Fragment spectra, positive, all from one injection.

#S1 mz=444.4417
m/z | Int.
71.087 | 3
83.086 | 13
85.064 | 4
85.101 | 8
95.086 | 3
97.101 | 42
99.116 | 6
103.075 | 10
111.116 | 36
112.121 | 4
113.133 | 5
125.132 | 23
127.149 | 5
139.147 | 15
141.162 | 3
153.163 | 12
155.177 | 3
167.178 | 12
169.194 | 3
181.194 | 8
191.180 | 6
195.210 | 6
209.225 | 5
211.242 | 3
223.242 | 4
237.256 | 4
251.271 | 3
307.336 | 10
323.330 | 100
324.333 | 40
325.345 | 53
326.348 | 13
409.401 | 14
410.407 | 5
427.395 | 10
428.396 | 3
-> Likely formula C27H54O3 ([M+NH4]+, ion C27H58NO3+). Class: Fatty Acyls. tR 17.2 min.

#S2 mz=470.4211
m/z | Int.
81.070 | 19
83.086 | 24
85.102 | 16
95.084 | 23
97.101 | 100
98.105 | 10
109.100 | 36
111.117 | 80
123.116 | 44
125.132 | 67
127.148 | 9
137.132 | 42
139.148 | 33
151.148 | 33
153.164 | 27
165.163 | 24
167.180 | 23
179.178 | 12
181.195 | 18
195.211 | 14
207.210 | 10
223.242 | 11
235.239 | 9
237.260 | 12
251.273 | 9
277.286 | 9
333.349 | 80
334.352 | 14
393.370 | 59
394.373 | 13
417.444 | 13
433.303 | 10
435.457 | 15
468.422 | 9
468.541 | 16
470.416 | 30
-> Likely formula C28H52O4 ([M+NH4]+, ion C28H56NO4+). tR 17.1 min.
Possible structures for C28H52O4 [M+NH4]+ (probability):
0.12 [(Z)-24-acetyloxytetracos-15-enyl] acetate, CC(=O)OCCCCCCCCC=CCCCCCCCCCCCCCCOC(C)=O
0.88 something else

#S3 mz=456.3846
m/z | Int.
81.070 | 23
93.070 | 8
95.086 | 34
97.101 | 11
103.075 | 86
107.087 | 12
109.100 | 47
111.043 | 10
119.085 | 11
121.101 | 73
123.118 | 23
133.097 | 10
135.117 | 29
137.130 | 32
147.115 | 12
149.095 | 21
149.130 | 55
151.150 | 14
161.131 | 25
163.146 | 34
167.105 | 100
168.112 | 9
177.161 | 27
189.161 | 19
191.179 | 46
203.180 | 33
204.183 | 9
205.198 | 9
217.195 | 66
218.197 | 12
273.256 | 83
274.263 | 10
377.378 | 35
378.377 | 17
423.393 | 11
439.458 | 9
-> Likely formula C30H46O2 ([M+NH4]+, ion C30H50NO2+). Class: Prenol lipids. tR 17.2 min.

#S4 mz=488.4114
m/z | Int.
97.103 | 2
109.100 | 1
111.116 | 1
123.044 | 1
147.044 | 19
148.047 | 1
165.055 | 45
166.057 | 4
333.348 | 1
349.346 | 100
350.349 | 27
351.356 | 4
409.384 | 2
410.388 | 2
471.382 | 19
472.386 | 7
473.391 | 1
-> Best ion formula, uncertain: C31H54NO3+. Another ion of the same compound would help confirm this. tR 17.2 min.

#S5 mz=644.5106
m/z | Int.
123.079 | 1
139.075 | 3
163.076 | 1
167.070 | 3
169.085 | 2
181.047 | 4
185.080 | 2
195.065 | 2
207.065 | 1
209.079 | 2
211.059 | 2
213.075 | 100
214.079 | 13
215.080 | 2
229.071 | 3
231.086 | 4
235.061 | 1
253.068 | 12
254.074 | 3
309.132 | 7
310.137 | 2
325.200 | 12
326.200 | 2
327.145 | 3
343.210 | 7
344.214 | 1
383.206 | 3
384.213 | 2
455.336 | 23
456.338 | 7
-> Best ion formula, uncertain: C36H70NO8+. tR 17.0 min.

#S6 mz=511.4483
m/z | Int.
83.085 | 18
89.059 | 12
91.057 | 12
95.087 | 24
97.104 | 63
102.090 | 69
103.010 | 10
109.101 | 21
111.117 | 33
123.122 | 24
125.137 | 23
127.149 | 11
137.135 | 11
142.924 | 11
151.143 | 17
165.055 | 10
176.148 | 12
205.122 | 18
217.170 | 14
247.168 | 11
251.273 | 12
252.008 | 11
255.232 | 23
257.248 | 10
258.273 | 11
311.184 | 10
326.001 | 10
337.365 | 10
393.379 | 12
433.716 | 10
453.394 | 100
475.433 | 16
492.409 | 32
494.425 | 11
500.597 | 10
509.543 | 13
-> Best ion formula, uncertain: C30H59N2O4+. tR 16.7 min.
Possible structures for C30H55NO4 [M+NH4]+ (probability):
0.21 (2,5-dioxopyrrolidin-1-yl) hexacosanoate, CCCCCCCCCCCCCCCCCCCCCCCCCC(=O)ON1C(=O)CCC1=O
0.79 something else

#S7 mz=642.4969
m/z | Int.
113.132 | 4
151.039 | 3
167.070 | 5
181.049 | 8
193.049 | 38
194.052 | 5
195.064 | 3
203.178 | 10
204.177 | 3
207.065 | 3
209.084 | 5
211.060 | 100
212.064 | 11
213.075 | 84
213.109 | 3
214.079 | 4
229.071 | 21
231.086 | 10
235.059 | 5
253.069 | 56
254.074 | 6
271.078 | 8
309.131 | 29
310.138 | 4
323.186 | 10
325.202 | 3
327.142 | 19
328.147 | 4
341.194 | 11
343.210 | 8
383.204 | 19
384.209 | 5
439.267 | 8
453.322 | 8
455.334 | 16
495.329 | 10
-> Likely formula C36H64O8 ([M+NH4]+, ion C36H68NO8+). tR 17.1 min.

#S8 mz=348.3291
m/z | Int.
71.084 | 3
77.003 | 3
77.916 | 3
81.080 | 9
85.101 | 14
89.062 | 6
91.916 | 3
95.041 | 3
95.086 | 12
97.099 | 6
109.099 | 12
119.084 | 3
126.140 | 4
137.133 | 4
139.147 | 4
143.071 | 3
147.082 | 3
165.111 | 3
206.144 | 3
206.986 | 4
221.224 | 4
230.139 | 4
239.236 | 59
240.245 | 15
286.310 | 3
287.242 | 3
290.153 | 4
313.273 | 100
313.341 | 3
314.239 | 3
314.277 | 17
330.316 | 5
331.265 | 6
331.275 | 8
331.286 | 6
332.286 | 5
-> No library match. Tentative formulas, best first: C23H42NO+ (60% of fragment height). Top candidate: [M+H]+ of C23H41NO. Low-mass fragments fit 95.086 C7H11+, 85.101 C6H13+. tR 17.1 min.

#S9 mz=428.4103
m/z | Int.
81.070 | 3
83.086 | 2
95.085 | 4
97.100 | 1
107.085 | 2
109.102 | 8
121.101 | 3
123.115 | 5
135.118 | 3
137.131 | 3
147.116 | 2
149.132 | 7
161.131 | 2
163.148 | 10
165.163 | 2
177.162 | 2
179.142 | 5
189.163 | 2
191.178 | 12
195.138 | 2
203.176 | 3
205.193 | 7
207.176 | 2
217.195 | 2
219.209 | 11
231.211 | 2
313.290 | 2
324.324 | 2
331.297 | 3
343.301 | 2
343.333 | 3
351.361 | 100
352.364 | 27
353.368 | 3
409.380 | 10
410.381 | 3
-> Best ion formula, uncertain: C26H54NO3+. tR 16.9 min.

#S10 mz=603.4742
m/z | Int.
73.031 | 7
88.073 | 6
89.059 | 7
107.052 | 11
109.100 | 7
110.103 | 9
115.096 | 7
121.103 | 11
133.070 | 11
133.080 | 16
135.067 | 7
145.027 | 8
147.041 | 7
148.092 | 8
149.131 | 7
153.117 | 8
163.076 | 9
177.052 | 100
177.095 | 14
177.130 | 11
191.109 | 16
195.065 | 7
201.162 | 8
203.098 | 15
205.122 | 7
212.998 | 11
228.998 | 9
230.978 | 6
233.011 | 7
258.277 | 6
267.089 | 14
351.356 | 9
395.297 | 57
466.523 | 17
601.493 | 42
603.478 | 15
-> The ion is C36H63N2O5+. Another ion of the same compound would help confirm this. Some main peaks are unassigned, so the spectrum may be mixed. tR 16.9 min.

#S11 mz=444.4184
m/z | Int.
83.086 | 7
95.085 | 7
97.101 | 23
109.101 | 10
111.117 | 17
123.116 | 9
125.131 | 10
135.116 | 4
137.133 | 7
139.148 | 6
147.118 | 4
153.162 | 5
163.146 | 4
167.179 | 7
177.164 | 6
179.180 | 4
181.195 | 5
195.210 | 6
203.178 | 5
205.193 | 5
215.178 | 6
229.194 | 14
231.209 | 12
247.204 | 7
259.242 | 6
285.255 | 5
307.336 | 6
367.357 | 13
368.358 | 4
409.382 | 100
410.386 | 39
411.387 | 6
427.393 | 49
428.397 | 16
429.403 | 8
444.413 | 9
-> Likely formula C30H50O ([M+NH4]+, ion C30H54NO+). tR 16.8 min.

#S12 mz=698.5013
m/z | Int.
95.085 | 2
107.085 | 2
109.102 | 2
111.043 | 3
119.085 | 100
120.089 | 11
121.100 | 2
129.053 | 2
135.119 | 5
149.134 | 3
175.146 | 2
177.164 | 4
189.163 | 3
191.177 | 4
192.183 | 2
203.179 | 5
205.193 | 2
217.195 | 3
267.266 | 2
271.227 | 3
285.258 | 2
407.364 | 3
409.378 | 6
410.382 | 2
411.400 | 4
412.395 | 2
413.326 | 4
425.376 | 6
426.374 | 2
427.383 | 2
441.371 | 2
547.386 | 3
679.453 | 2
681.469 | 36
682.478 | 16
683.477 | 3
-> Best ion formula, uncertain: C42H68NO7+. tR 17.1 min.
Possible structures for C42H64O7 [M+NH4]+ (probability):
0.26 CCCCCCCCCCCCCCCCCC(=O)OCC(O)C1OC(c2ccc(C)c(C)c2)OC2COC(c3ccc(C)c(C)c3)OC21
0.74 something else

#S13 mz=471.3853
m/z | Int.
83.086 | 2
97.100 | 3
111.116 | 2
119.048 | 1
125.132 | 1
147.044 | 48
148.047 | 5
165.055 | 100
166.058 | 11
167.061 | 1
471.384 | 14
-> Best ion formula, uncertain: C31H51O3+. tR 17.2 min.

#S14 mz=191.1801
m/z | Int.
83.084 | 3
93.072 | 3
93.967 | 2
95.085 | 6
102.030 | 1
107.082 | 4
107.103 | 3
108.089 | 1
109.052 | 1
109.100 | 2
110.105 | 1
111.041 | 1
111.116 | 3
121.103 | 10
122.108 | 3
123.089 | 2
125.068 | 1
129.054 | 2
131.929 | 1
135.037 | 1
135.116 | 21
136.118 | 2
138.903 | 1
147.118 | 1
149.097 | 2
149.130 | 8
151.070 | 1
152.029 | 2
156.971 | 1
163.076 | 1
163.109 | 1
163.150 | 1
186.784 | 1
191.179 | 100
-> The ion is C14H23+. tR 17.2 min.

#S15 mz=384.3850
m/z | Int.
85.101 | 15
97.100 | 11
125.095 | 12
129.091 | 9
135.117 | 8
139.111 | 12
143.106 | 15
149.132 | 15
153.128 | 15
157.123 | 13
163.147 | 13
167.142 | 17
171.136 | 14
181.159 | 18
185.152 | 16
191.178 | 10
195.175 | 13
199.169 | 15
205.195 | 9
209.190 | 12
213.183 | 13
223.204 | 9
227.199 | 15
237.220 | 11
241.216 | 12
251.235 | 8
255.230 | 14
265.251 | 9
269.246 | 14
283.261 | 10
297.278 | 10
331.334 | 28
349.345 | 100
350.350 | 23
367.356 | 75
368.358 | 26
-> A weak lead: FA 24:1, C24H46O2, [M+NH4]+. tR 16.8 min.

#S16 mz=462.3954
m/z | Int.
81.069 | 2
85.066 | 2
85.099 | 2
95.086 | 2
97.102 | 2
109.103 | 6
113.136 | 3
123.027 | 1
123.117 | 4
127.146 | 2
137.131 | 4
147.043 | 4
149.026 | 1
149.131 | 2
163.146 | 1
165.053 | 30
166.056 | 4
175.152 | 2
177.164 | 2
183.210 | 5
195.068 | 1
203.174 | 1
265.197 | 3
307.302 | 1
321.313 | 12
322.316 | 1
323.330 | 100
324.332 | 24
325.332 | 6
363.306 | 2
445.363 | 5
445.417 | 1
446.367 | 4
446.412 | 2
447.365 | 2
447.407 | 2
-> Best ion formula, uncertain: C29H52NO3+. tR 17.1 min.

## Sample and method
Sample origin: Euphorbia hirta
Mass spectrometer: Maxis II q-TOF
Preparation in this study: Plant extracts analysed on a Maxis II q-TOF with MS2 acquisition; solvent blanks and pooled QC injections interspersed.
Material: stem
Title: Various plant parts
Repository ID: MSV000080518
